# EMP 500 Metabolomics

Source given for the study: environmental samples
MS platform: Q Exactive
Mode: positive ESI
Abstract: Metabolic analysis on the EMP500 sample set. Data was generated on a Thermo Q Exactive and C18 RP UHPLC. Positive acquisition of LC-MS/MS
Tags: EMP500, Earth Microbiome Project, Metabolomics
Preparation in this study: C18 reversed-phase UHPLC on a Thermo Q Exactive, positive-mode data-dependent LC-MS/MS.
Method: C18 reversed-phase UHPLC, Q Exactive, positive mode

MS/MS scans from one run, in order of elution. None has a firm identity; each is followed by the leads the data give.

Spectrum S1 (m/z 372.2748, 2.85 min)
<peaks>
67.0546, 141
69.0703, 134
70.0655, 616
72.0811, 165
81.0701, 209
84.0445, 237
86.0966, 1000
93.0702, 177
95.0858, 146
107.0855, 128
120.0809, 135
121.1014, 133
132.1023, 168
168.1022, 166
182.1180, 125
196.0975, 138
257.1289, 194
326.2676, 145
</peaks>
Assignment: Likely formula C20H37NO5 ([M+H]+, ion C20H38NO5+). (p = 0.84).
Peaks:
- 326.2676: C19H36NO3+ loss of CH2O2
- 196.0975: C10H14NO3+
- 182.1180: C10H16NO2+
- 168.1022: C9H14NO2+
- 132.1023: C6H14NO2+
- 121.1014: C9H13+
- 120.0809: C8H10N+
- 107.0855: C8H11+
- 95.0858: C7H11+
- 93.0702: C7H9+
- 86.0966: C5H12N+
- 84.0445: C4H6NO+
- 81.0701: C6H9+
- 72.0811: C4H10N+
- 70.0655: C4H8N+
- 69.0703: C5H9+
- 67.0546: C5H7+

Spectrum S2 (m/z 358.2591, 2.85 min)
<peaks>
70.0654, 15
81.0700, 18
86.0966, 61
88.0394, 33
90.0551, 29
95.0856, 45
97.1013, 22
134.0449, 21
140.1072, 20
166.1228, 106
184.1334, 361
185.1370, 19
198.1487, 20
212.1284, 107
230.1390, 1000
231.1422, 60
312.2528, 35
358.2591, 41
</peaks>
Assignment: Tentative composition C19H36NO5+. (p = 0.81).
Peaks:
- 358.2591: C19H36NO5+ precursor
- 230.1390: C11H20NO4+
- 212.1284: C11H18NO3+
- 184.1334: C10H18NO2+
- 166.1228: C10H16NO+
- 95.0856: C7H11+
- 86.0966: C5H12N+

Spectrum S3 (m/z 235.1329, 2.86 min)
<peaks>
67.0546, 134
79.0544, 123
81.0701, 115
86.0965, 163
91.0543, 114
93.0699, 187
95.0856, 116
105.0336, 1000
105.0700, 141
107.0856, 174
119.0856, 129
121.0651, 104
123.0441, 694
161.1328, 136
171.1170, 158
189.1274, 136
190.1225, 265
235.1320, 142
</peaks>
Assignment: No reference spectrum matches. No confident formula. Mass differences fit CH2O2 to 189.1274, CH2O2 + H2O to 171.1170, C2H2O3 to 161.1328. Fragments with one fitting formula: 171.1170 C13H15+, 161.1328 C12H17+, 119.0856 C9H11+, 107.0856 C8H11+, 105.0700 C8H9+, 95.0856 C7H11+, 93.0699 C7H9+, 91.0543 C7H7+, 86.0965 C5H12N+, 81.0701 C6H9+, 79.0544 C6H7+, 67.0546 C5H7+. Possible markers: 86.0965 (leucine or isoleucine immonium).

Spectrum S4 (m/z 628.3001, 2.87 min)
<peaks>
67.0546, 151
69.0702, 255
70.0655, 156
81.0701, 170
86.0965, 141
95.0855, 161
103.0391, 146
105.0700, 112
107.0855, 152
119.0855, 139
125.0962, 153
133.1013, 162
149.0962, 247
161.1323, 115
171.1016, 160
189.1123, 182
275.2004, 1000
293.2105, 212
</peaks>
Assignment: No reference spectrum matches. No confident formula. Fragments with one fitting formula: 161.1323 C12H17+, 133.1013 C10H13+, 119.0855 C9H11+, 107.0855 C8H11+, 105.0700 C8H9+, 103.0391 C4H7O3+, 95.0855 C7H11+, 86.0965 C5H12N+, 81.0701 C6H9+, 70.0655 C4H8N+, 69.0702 C5H9+, 67.0546 C5H7+. Possible markers: 70.0655 (proline immonium).

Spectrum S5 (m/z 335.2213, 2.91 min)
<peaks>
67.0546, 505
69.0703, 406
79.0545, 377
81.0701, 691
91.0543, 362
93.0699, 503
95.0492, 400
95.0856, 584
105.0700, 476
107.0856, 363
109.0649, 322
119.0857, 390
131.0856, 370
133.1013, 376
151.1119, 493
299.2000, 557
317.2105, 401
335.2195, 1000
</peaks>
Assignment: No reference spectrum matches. No confident formula. Mass differences fit H2O to 317.2105, 2 H2O to 299.2000. Fragments with one fitting formula: 133.1013 C10H13+, 131.0856 C10H11+, 119.0857 C9H11+, 107.0856 C8H11+, 105.0700 C8H9+, 95.0856 C7H11+, 93.0699 C7H9+, 91.0543 C7H7+, 81.0701 C6H9+, 79.0545 C6H7+, 69.0703 C5H9+, 67.0546 C5H7+. Possible markers: 91.0543 (benzyl or tropylium).

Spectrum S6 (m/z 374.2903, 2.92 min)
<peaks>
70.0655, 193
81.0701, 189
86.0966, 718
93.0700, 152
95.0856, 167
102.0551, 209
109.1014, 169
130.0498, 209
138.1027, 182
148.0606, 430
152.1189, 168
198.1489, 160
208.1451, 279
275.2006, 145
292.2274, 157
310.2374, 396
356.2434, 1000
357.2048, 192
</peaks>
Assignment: Tentative composition C20H40NO5+. This scan alone may not settle the call. (p = 0.89).
Peaks:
- 310.2374: C18H32NO3+ loss of C2H8O2
- 292.2274: C18H30NO2+ loss of C2H10O3
- 275.2006: C18H27O2+ loss of C2H13NO3
- 198.1489: C11H20NO2+
- 109.1014: C8H13+
- 95.0856: C7H11+
- 93.0700: C7H9+
- 81.0701: C6H9+

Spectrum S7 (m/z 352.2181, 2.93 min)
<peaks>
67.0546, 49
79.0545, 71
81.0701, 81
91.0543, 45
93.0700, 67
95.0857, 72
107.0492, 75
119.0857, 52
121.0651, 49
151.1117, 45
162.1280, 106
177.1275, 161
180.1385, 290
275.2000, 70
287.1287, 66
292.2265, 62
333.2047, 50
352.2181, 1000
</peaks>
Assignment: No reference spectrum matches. No confident formula. Fragments with one fitting formula: 119.0857 C9H11+, 95.0857 C7H11+, 93.0700 C7H9+, 91.0543 C7H7+, 81.0701 C6H9+, 79.0545 C6H7+, 67.0546 C5H7+. Possible markers: 91.0543 (benzyl or tropylium).

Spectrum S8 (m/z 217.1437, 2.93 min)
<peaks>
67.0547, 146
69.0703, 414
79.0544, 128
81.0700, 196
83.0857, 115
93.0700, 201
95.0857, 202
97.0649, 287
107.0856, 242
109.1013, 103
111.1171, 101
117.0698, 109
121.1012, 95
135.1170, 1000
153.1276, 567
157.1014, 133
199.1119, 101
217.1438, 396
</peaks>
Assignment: Likely Undecanedioic acid, O=C(O)CCCCCCCCCC(=O)O (C11H20O4, [M+H]+). (p = 0.85).
Candidates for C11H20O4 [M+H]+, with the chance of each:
- 85% Undecanedioic acid, O=C(O)CCCCCCCCCC(=O)O
- 15% something else
Peaks:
- 217.1438: C11H21O4+ precursor
- 153.1276: C10H17O+ loss of CH2O2 + H2O
- 135.1170: C10H15+ loss of CH6O4
- 121.1012: C9H13+ loss of C2H8O4
- 117.0698: C9H9+
- 111.1171: C8H15+
- 109.1013: C8H13+
- 107.0856: C8H11+
- 97.0649: C6H9O+
- 95.0857: C7H11+
- 93.0700: C7H9+
- 83.0857: C6H11+
- 81.0700: C6H9+
- 79.0544: C6H7+
- 69.0703: C5H9+
- 67.0547: C5H7+

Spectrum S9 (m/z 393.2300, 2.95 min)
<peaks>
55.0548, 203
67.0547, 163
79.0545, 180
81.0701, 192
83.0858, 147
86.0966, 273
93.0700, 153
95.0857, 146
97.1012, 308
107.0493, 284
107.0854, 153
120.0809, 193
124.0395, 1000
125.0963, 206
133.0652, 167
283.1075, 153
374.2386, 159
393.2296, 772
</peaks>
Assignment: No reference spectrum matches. Formula candidates: C22H34ClN2O2+ (87% of fragment height); C23H29N4O2+ (87% of fragment height). Fragments with one fitting formula: 120.0809 C8H10N+, 107.0854 C8H11+, 97.1012 C7H13+, 95.0857 C7H11+, 93.0700 C7H9+, 86.0966 C5H12N+, 83.0858 C6H11+, 81.0701 C6H9+, 79.0545 C6H7+, 67.0547 C5H7+, 55.0548 C4H7+. Possible markers: 120.0809 (phenylalanine immonium), 86.0966 (leucine or isoleucine immonium).

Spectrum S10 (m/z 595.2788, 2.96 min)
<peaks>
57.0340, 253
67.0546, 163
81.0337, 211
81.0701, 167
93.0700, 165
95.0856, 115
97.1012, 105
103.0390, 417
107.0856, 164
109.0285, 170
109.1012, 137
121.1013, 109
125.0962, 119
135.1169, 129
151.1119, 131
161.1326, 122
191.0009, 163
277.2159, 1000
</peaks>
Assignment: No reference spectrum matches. Formula candidates: C27H47O12S+ (100% of fragment height). Fragments with one fitting formula: 161.1326 C12H17+, 135.1169 C10H15+, 121.1013 C9H13+, 109.1012 C8H13+, 107.0856 C8H11+, 103.0390 C4H7O3+, 97.1012 C7H13+, 95.0856 C7H11+, 93.0700 C7H9+, 81.0701 C6H9+, 67.0546 C5H7+, 57.0340 C3H5O+.

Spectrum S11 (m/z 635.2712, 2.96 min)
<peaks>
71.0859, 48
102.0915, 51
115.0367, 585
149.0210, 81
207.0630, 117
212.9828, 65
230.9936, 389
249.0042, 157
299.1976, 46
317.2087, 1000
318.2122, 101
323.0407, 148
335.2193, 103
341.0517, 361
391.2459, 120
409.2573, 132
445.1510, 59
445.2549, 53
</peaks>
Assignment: Tentative composition C33H39N4O9+. This scan alone may not settle the call. (p = 0.67).
Peaks:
- 341.0517: C15H9N4O6+
- 317.2087: C15H29N2O5+
- 299.1976: C15H27N2O4+
- 207.0630: C9H9N3O3+•
- 102.0915: C5H12NO+
- 71.0859: C5H11+

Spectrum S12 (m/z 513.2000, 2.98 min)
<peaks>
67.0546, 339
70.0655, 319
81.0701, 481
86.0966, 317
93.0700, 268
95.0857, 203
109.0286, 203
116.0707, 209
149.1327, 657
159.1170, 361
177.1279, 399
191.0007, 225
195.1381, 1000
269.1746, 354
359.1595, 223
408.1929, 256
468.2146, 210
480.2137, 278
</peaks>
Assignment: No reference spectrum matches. No confident formula. Fragments with one fitting formula: 159.1170 C12H15+, 149.1327 C11H17+, 116.0707 C5H10NO2+, 95.0857 C7H11+, 93.0700 C7H9+, 86.0966 C5H12N+, 81.0701 C6H9+, 70.0655 C4H8N+, 67.0546 C5H7+. Possible markers: 86.0966 (leucine or isoleucine immonium), 70.0655 (proline immonium).

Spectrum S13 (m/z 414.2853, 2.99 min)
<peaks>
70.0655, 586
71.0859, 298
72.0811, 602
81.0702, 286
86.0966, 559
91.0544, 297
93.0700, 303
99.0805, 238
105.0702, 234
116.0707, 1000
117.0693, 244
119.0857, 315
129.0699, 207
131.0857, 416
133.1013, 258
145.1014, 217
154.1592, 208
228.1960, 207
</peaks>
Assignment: Tentative composition C22H40NO6+. (p = 0.57).
Peaks:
- 228.1960: C13H26NO2+
- 154.1592: C10H20N+
- 145.1014: C11H13+
- 133.1013: C10H13+
- 131.0857: C10H11+
- 129.0699: C10H9+
- 119.0857: C9H11+
- 117.0693: C9H9+
- 116.0707: C5H10NO2+
- 105.0702: C8H9+
- 99.0805: C6H11O+
- 93.0700: C7H9+
- 91.0544: C7H7+
- 86.0966: C5H12N+
- 81.0702: C6H9+
- 72.0811: C4H10N+
- 71.0859: C5H11+
- 70.0655: C4H8N+

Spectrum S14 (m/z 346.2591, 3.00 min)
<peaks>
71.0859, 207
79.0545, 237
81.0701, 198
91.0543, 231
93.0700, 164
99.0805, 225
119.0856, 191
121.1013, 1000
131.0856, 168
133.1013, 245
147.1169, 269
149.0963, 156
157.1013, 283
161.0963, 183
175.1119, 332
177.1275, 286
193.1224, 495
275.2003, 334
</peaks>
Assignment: Likely formula C18H32O5 ([M+NH4]+, ion C18H36NO5+). (p = 0.97).
Peaks:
- 275.2003: C18H27O2+ loss of H9NO3
- 177.1275: C12H17O+
- 175.1119: C12H15O+
- 161.0963: C11H13O+
- 157.1013: C12H13+
- 149.0963: C10H13O+
- 147.1169: C11H15+
- 133.1013: C10H13+
- 131.0856: C10H11+
- 121.1013: C9H13+
- 119.0856: C9H11+
- 99.0805: C6H11O+
- 93.0700: C7H9+
- 91.0543: C7H7+
- 81.0701: C6H9+
- 79.0545: C6H7+
- 71.0859: C5H11+

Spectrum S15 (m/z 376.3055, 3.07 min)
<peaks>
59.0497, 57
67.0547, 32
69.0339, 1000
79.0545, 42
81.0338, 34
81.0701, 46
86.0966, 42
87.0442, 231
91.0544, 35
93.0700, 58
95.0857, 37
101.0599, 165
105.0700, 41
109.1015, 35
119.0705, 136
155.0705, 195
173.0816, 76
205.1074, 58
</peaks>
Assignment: Likely formula C20H38O5 ([M+NH4]+, ion C20H42NO5+). (p = 0.79).
Peaks:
- 205.1074: C9H17O5+
- 173.0816: C8H13O4+
- 155.0705: C8H11O3+
- 119.0705: C5H11O3+
- 105.0700: C8H9+
- 101.0599: C5H9O2+
- 93.0700: C7H9+
- 87.0442: C4H7O2+
- 81.0701: C6H9+
- 79.0545: C6H7+
- 69.0339: C4H5O+
- 59.0497: C3H7O+

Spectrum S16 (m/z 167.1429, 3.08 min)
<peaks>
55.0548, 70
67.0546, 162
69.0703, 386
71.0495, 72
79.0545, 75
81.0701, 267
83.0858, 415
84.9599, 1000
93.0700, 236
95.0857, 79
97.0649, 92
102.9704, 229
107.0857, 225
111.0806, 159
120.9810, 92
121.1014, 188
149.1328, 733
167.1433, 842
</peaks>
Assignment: Composition C11H19O+; not identified further. (p = 1.00).
Peaks:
- 167.1433: C11H19O+ precursor
- 149.1328: C11H17+ loss of H2O
- 121.1014: C9H13+ loss of C2H6O
- 111.0806: C7H11O+ loss of C4H8
- 107.0857: C8H11+ loss of C3H8O
- 97.0649: C6H9O+ loss of C5H10
- 95.0857: C7H11+ loss of C4H8O
- 93.0700: C7H9+ loss of C4H10O
- 83.0858: C6H11+ loss of C5H8O
- 81.0701: C6H9+ loss of C5H10O
- 79.0545: C6H7+ loss of C5H12O
- 71.0495: C4H7O+ loss of C7H12
- 69.0703: C5H9+ loss of C6H10O
- 67.0546: C5H7+
- 55.0548: C4H7+

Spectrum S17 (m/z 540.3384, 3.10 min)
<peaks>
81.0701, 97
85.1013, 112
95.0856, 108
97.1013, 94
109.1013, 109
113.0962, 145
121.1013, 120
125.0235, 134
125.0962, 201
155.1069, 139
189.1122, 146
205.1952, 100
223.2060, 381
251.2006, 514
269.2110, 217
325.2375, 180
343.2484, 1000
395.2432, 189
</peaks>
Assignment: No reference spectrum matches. Formula candidates: C25H50NO11+ (92% of fragment height); C29H50NO6S+ (100% of fragment height). Fragments with one fitting formula: 121.1013 C9H13+, 109.1013 C8H13+, 97.1013 C7H13+, 95.0856 C7H11+, 85.1013 C6H13+, 81.0701 C6H9+.

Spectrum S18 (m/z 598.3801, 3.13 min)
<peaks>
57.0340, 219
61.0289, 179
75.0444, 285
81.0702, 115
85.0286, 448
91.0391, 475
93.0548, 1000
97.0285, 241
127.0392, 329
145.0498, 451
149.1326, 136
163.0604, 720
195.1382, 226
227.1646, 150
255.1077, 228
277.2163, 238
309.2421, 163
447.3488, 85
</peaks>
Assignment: Likely formula C28H52O12 ([M+NH4]+, ion C28H56NO12+). (p = 0.73).
Candidates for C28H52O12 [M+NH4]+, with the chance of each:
- 6% CCCCCCCCCCCCCCCC(=O)OCC1OC(CO)(OC2OC(CO)C(O)C(O)C2O)C(O)C1O
- 4% alpha,alpha'-Trehalose 6-palmitate, CCCCCCCCCCCCCCCC(=O)OCC1OC(OC2OC(CO)C(O)C(O)C2O)C(O)C(O)C1O
- 3% CCCCCCCCCCCCCCCC(=O)OCC1OC(OC2(CO)OC(CO)C(O)C2O)C(O)C(O)C1O
- 3% CCCCCCCCCCCCC(C)OC1OC(CO)C(O)C(O)C1OC1OC(COC(C)=O)C(O)C(O)C1O
- 84% something else
Peaks:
- 309.2421: C19H33O3+
- 277.2163: C18H29O2+
- 255.1077: C9H19O8+
- 227.1646: C13H23O3+
- 195.1382: C12H19O2+
- 163.0604: C6H11O5+
- 149.1326: C11H17+
- 145.0498: C6H9O4+
- 127.0392: C6H7O3+
- 97.0285: C5H5O2+
- 93.0548: C3H9O3+
- 91.0391: C3H7O3+
- 85.0286: C4H5O2+
- 81.0702: C6H9+
- 75.0444: C3H7O2+
- 61.0289: C2H5O2+
- 57.0340: C3H5O+

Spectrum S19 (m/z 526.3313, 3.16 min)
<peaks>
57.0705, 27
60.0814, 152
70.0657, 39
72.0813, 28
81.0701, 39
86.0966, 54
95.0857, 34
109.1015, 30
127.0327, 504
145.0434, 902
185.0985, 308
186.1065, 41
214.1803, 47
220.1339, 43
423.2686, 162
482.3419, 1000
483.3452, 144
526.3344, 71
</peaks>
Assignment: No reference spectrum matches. No confident formula. Mass differences fit CO2 to 482.3419. Fragments with one fitting formula: 86.0966 C5H12N+, 60.0814 C3H10N+.

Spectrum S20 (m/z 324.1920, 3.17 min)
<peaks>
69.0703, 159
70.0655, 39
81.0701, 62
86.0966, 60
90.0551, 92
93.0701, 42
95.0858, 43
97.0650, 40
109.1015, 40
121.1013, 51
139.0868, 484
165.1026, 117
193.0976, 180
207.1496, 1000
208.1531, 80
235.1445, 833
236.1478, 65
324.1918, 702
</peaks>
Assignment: Tentative composition C16H26N3O4+. (p = 0.59).
Peaks:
- 324.1918: C16H26N3O4+ precursor
- 235.1445: C13H19N2O2+ loss of C3H7NO2
- 207.1496: C12H19N2O+
- 193.0976: C10H13N2O2+
- 165.1026: C9H13N2O+
- 139.0868: C7H11N2O+
- 121.1013: C9H13+
- 109.1015: C8H13+
- 97.0650: C6H9O+
- 95.0858: C7H11+
- 93.0701: C7H9+
- 90.0551: C3H8NO2+
- 86.0966: C5H12N+
- 81.0701: C6H9+
- 69.0703: C5H9+

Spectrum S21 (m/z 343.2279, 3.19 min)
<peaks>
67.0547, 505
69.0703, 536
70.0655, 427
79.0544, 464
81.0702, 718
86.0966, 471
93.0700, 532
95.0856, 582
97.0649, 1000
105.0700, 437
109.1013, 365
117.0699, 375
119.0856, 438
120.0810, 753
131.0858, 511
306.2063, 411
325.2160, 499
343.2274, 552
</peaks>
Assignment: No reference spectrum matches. No confident formula. Fragments with one fitting formula: 131.0858 C10H11+, 120.0810 C8H10N+, 119.0856 C9H11+, 117.0699 C9H9+, 109.1013 C8H13+, 105.0700 C8H9+, 95.0856 C7H11+, 93.0700 C7H9+, 86.0966 C5H12N+, 81.0702 C6H9+, 79.0544 C6H7+, 70.0655 C4H8N+, 69.0703 C5H9+, 67.0547 C5H7+. Possible markers: 120.0810 (phenylalanine immonium), 86.0966 (leucine or isoleucine immonium), 70.0655 (proline immonium).

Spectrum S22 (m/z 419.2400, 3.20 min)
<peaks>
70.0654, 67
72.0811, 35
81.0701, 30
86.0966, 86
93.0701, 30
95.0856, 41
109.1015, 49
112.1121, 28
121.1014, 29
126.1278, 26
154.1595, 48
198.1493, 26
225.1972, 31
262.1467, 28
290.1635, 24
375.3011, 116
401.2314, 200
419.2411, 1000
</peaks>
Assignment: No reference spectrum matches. No confident formula. Mass differences fit H2O to 401.2314. Fragments with one fitting formula: 154.1595 C10H20N+, 126.1278 C8H16N+, 121.1014 C9H13+, 112.1121 C7H14N+, 109.1015 C8H13+, 95.0856 C7H11+, 93.0701 C7H9+, 86.0966 C5H12N+, 81.0701 C6H9+, 72.0811 C4H10N+, 70.0654 C4H8N+. Possible markers: 86.0966 (leucine or isoleucine immonium), 70.0654 (proline immonium).

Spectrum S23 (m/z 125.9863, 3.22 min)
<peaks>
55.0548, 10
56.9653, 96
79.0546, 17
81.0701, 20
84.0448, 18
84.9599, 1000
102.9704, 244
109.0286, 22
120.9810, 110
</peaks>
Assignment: Probably not a sample metabolite as such: calcium adduct ion, CaC3H4NO2+. (p = 0.65)

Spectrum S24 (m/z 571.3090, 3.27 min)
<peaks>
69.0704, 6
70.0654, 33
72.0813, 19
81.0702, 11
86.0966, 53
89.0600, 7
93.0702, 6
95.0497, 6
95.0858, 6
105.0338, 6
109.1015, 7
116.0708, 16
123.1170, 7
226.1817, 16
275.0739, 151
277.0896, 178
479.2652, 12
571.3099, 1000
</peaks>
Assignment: Tentative composition C30H43N4O7+. This scan alone may not settle the call. (p = 0.66).
Peaks:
- 571.3099: C30H43N4O7+ precursor
- 479.2652: C27H35N4O4+ loss of C3H8O3
- 226.1817: C13H24NO2+
- 116.0708: C5H10NO2+
- 86.0966: C5H12N+
- 81.0702: C6H9+
- 72.0813: C4H10N+
- 70.0654: C4H8N+

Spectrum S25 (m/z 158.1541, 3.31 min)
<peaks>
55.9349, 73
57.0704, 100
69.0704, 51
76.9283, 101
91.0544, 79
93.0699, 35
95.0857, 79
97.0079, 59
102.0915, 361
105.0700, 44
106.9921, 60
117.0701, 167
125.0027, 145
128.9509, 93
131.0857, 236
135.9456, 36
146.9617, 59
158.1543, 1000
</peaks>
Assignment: Likely formula C9H19NO ([M+H]+, ion C9H20NO+).
